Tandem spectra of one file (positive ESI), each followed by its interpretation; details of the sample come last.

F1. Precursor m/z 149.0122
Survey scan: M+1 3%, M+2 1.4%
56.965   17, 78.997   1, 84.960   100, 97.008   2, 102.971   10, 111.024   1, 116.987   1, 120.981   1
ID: Likely calcium adduct ion: CaC3H9O4+. It comes off at 741 s. CE 35.

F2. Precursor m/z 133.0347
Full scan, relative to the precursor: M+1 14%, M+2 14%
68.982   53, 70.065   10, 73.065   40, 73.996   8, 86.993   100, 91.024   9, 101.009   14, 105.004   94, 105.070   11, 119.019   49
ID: Likely magnesium adduct ion: MgC3H9O4+. It comes off at 741 s. CE 35.

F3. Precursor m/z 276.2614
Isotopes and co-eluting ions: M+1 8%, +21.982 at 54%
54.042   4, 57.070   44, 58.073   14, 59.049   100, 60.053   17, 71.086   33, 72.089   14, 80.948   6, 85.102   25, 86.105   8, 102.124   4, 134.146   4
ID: Ion C16H35O3+, likely [M+H]+ of C16H34O3; structure open. What was isolated is the M+1 isotope of that ion. It comes off at 741 s. CE 35.

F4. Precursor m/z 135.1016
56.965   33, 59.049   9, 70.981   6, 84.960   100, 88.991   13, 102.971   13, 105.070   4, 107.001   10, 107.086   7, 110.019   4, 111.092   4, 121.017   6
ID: Tentative composition C6H15O3+. Some main peaks are unassigned, so the spectrum may be mixed. The spectrum may be mixed. It comes off at 742 s. CE 35.

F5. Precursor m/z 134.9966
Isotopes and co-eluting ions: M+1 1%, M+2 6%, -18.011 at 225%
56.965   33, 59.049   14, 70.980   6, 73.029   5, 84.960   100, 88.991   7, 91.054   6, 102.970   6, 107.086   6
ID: Likely calcium adduct ion: CaC2H7O4+. It comes off at 742 s. CE 35.

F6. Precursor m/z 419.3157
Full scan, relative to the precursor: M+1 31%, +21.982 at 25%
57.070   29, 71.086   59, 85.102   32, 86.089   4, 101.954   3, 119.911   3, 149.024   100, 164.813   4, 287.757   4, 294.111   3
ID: Ranked ion formulas (unconfirmed): C26H43O4+ 0.89. The first would be C26H42O4 as [M+H]+. If C26H43O4+: fragments: 149.024 C8H5O3+, 85.102 C6H13+, 71.086 C5H11+, 57.070 C4H9+. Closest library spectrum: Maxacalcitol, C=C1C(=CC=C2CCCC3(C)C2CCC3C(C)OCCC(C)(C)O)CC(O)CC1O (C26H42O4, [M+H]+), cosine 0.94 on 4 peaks; too weak to name it. It comes off at 743 s. CE 35.

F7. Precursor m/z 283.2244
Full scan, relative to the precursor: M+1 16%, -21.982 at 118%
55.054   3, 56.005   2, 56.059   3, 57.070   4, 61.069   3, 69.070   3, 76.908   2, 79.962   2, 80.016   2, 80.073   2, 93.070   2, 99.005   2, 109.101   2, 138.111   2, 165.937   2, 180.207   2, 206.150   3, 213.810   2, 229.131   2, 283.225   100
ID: Composition C15H32NaO3+; not identified further. This ion alone may not settle the call. It comes off at 743 s. CE 35.

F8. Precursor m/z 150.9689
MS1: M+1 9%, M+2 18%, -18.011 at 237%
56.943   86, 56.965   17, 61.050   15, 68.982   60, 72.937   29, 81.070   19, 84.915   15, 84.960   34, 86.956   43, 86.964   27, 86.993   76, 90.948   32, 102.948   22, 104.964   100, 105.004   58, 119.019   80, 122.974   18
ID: Neutral losses: CO to 122.974, CH2O2 to 104.964, C2H4O2 to 90.948. It comes off at 743 s. CE 35.

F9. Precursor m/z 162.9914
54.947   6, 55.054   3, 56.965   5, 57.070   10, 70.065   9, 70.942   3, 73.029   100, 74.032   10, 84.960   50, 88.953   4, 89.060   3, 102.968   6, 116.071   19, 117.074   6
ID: Not annotated. The spectrum may be mixed. It comes off at 744 s. CE 35.

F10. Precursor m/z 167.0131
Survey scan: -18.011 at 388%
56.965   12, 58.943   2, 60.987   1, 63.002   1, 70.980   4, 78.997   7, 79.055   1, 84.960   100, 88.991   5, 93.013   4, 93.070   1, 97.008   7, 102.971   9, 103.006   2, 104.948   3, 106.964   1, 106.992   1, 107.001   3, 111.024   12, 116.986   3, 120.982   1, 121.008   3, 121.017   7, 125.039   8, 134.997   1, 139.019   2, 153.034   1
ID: Likely calcium adduct ion: CaC5H7N2O2+. It comes off at 744 s. CE 35.

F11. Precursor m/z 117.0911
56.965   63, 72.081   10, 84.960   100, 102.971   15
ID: Tentative composition C6H13O2+. Some main peaks are unassigned, so the spectrum may be mixed. The spectrum may be mixed. It comes off at 744 s. CE 35.

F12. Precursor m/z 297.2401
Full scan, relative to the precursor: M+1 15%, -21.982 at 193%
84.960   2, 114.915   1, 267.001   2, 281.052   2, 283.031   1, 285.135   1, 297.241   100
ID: Composition C16H34NaO3+; not identified further. This ion alone may not settle the call. It comes off at 744 s. CE 35.

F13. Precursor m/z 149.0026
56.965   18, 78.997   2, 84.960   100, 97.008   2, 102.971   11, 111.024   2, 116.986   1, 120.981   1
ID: Likely calcium adduct ion: CaC5H5N2O+. The spectrum may be mixed. It comes off at 744 s. CE 35.

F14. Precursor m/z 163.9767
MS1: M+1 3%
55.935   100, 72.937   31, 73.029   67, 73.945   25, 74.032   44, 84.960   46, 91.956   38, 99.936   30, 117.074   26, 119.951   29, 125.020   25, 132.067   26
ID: Reads as inorganic or metal-containing ion. It comes off at 745 s. CE 35.

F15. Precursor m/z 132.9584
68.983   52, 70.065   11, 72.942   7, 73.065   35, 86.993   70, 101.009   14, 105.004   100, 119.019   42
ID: Not annotated. The spectrum may be mixed. It comes off at 745 s. CE 35.

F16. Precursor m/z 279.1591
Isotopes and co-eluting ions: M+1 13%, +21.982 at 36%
57.070   11 = C4H9+, 59.049   2, 103.076   2, 121.029   4, 143.178   1, 149.024   100 = C8H5O3+, 175.933   1, 196.020   1, 201.046   2, 219.057   5, 252.822   1
ID: [M+H]+ of C16H22O4; probably Dibutyl phthalate, CCCCOC(=O)c1ccccc1C(=O)OCCCC or a near isomer. Class: Benzene and substituted derivatives. It comes off at 745 s. CE 35.
Ranked candidates for C16H22O4 [M+H]+: Dibutyl phthalate, CCCCOC(=O)c1ccccc1C(=O)OCCCC, p=82%; Diisobutyl phthalate, CC(C)COC(=O)c1ccccc1C(=O)OCC(C)C, p=6%; other, p=12%

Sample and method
Organism: Vibrio cholerae
MS platform: Thermo Fusion Orbitrap
Study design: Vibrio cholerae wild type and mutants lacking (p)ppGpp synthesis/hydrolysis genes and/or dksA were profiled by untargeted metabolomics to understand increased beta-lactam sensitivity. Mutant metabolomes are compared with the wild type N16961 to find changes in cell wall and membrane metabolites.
Method: rp pos
Strain: N16961 background
Material: bacterial cells
Sample: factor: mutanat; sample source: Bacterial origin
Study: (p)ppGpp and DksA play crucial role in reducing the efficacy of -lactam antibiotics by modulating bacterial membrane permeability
